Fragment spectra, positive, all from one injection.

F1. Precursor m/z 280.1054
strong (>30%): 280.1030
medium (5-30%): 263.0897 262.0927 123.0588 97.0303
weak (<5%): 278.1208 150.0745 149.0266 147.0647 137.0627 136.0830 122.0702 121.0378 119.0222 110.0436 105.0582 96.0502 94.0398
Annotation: Best ion formula, uncertain: C11H14N5O4+. A better scan would help confirm this. Retention 2.7 min.

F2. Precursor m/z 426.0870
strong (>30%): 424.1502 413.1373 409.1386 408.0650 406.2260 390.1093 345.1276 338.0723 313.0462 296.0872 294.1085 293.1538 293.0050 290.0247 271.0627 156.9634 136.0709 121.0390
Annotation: No confident match or formula. Retention 3.1 min.

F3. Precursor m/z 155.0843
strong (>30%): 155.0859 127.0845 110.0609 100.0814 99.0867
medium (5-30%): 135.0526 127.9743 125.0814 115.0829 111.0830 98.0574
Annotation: Mass differences fit CH3NO to 110.0609. Fragments with one fitting formula: 110.0609 C6H8NO+. Retention 3.1 min.

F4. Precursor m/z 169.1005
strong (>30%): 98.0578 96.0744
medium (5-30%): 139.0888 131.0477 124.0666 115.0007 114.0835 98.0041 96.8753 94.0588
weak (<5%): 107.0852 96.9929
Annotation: Mass differences fit CH2O to 139.0888. Retention 3.5 min.

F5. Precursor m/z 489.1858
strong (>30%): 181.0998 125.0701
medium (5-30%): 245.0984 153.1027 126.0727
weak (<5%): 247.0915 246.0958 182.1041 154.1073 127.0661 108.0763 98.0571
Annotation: Best ion formula, uncertain: C20H33N4O6S2+. Confidence 0.81. Retention 3.7 min.
Chance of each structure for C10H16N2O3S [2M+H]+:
Cyclo(L-Pro-OMet), C[S+]([O-])CCC1NC(=O)C2CCCN2C1=O: 0.30
something else: 0.70
Annotated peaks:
125.0701: C6H9N2O+
153.1027: C8H13N2O+

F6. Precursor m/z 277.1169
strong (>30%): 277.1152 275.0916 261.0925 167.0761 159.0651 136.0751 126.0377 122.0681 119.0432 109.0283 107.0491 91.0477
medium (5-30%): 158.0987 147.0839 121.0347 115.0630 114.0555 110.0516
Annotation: Mass differences fit C6H10O5 to 115.0630. Fragments with one fitting formula: 114.0555 C5H8NO2+. Retention 4.0 min.

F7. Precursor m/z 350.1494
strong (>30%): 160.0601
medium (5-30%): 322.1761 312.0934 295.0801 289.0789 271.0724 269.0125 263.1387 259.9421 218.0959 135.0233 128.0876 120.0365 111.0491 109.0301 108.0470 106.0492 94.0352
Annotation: Fragments with one fitting formula: 106.0492 C3H8NO3+. Retention 4.0 min.

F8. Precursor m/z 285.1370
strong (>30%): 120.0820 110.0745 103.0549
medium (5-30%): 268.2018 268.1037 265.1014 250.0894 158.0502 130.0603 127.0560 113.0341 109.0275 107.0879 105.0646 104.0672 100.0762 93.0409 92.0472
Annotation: Fragments with one fitting formula: 100.0762 C5H10NO+. Retention 4.1 min.

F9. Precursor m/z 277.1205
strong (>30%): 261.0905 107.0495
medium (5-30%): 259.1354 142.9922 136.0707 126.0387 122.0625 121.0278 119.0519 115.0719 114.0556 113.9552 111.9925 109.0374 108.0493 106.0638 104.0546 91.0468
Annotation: The ion is C14H17N2O4+. A better scan would help confirm this. Retention 4.2 min.

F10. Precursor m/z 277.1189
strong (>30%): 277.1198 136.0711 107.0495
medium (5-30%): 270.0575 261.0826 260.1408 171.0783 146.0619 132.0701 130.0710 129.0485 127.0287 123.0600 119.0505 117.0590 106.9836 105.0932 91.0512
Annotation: Tentatively cyclo(3-Hydroxy-Pro-Tyr), O=C1NC(Cc2ccc(O)cc2)C(=O)N2CC(O)CC12 or a related isomer (C14H16N2O4, [M+H]+). Likely class: Carboxylic acids and derivatives. A better scan would help confirm this. Confidence 0.51. Retention 4.2 min.
Chance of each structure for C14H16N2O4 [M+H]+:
cyclo(3-Hydroxy-Pro-Tyr), O=C1NC(Cc2ccc(O)cc2)C(=O)N2CC(O)CC12: 0.39
something else: 0.61
Annotated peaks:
91.0512: C2H7N2O2+
107.0495: C7H7O+
171.0783: C12H11O+
277.1198: precursor

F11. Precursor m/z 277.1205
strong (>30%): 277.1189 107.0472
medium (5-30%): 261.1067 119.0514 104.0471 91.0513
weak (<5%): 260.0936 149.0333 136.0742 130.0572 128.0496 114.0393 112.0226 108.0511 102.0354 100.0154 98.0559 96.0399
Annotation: Formula candidates: C11H21N2O4S+, score 0.11. Retention 4.2 min.

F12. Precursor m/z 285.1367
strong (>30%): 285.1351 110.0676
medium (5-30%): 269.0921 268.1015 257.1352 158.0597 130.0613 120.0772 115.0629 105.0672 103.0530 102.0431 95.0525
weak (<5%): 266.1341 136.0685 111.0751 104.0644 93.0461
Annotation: Best ion formula, uncertain: C15H17N4O2+. A better scan would help confirm this. Retention 4.3 min.

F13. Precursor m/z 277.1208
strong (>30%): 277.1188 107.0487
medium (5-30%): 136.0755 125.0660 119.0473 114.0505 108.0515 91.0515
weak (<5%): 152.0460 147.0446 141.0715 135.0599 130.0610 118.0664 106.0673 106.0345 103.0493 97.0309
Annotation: Tentatively cyclo(3-Hydroxy-Pro-Tyr), O=C1NC(Cc2ccc(O)cc2)C(=O)N2CC(O)CC12 or a related isomer (C14H16N2O4, [M+H]+). Likely class: Carboxylic acids and derivatives. Confidence 0.52. Retention 4.3 min.
Chance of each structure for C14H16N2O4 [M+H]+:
cyclo(3-Hydroxy-Pro-Tyr), O=C1NC(Cc2ccc(O)cc2)C(=O)N2CC(O)CC12: 0.43
something else: 0.57
Annotated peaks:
107.0487: C7H7O+
119.0473: C8H7O+
136.0755: C8H10NO+
147.0446: C9H7O2+
277.1188: precursor

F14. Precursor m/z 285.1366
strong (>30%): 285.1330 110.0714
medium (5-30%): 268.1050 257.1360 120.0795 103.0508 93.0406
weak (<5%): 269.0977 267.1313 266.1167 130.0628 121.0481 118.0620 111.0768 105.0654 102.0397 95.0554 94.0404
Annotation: Best ion formula, uncertain: C15H17N4O2+. Likely class: Carboxylic acids and derivatives. Confidence 0.86. Retention 4.4 min.
Chance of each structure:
Phe-his, NC(Cc1ccccc1)C(=O)NC(Cc1cnc[nH]1)C(=O)O as [M+H-H2O]+: 0.30
CYCLO(-HIS-PHE), O=C1NC(Cc2cnc[nH]2)C(=O)NC1Cc1ccccc1 as [M+H]+: 0.30
something else: 0.40
Annotated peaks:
94.0404: C4H4N3+
103.0508: C3H7N2O2+
105.0654: C3H9N2O2+
110.0714: C5H8N3+
118.0620: C3H8N3O2+
120.0795: C8H10N+
257.1360: C14H17N4O+
268.1050: C15H14N3O2+
285.1330: precursor

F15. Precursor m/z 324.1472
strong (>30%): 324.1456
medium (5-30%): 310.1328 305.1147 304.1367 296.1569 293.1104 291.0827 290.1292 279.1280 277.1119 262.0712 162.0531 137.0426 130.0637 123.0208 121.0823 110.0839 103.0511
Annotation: Mass differences fit HF to 304.1367. Retention 4.4 min.

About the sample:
Acquired on: micrOTOF-Q II
Preparation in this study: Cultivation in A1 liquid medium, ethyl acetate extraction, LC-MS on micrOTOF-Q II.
This injection: extract: ethyl acetate; method: micrOTOF-Q II; run type: medium control; medium: A1 liquid medium; material: bacterial culture extract
Dataset: Marine Bacteria from Sao / Brazil
Keywords: Marine, Bacteria
Accession: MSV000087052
